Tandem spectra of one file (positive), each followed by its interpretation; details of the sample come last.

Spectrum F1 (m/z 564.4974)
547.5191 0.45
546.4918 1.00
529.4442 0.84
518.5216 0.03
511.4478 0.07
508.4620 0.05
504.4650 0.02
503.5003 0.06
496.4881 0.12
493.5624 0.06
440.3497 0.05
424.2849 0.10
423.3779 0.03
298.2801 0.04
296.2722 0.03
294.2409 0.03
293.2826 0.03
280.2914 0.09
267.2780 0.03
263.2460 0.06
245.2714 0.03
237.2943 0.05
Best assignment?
Best ion formula, uncertain: C35H66NO4+. tR 19.8 min.

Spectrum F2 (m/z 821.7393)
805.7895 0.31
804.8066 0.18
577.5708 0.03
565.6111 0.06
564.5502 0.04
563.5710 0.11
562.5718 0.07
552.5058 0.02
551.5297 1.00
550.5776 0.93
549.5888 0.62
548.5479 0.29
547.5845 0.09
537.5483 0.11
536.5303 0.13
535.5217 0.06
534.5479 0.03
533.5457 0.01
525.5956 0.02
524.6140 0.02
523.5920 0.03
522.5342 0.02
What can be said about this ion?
Best ion formula, uncertain: C51H98NO6+. What was isolated is the M+1 isotope of that ion. tR 27.3 min.

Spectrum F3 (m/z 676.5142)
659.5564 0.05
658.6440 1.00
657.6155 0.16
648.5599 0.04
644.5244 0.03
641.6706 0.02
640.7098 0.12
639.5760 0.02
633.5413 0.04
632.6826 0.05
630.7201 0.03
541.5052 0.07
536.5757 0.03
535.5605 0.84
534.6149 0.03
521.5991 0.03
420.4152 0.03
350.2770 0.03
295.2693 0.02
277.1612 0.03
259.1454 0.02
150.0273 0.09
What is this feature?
Likely inorganic or metal-containing ion. tR 21.1 min.

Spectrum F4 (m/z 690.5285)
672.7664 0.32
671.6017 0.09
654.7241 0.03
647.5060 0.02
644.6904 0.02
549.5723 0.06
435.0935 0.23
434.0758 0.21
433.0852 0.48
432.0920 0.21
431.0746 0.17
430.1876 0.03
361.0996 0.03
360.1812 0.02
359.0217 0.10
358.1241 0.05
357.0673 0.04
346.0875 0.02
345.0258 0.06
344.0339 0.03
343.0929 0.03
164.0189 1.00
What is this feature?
Best ion formula, uncertain: C41H72NO7+. tR 22.2 min.

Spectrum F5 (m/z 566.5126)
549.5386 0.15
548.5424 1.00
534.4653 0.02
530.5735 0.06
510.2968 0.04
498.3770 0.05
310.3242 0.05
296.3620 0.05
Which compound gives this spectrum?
Likely inorganic or metal-containing ion. tR 20.3 min.

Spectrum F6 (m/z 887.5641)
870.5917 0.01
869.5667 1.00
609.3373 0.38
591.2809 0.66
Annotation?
Best ion formula, uncertain: C55H75N4O6+. tR 24.0 min.
Assigned peaks: m/z 591.2809 C37H39N2O5+; m/z 609.3373 C43H45O3+

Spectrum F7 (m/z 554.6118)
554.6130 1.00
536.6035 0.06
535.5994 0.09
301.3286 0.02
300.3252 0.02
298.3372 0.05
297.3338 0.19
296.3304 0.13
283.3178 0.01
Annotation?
Best ion formula, uncertain: C37H78NO+. What was isolated is the M+2 isotope of that ion. tR 25.8 min.

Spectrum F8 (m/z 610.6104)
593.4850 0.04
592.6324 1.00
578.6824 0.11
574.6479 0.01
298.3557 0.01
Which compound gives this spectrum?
The ion is C39H80NO3+. A better scan would help confirm this. Much of the strong signal is not assigned to this ion. tR 24.5 min.

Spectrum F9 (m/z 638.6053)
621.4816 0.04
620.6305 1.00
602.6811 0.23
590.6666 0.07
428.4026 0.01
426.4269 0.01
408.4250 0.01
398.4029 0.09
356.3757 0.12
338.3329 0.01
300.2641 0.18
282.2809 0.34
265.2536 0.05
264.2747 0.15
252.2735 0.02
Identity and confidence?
Best ion formula, uncertain: C40H80NO4+. Much of the strong signal is not assigned to this ion. tR 24.0 min.

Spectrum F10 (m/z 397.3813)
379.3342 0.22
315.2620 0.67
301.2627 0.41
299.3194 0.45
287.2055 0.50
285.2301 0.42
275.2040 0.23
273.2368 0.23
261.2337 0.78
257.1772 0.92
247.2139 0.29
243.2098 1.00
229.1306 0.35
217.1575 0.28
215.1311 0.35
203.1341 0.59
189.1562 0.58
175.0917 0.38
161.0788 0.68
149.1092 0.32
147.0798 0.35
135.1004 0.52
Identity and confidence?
Best ion formula, uncertain: C29H49+. Much of the strong signal is not assigned to this ion. tR 21.5 min.

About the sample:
Source given for the study: soil microbial community
Acquired on: LTQ Orbitrap Velos Pro
Material: arid grassland soil
Treatment: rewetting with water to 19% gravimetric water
Time: 30 min after wet-up
Method: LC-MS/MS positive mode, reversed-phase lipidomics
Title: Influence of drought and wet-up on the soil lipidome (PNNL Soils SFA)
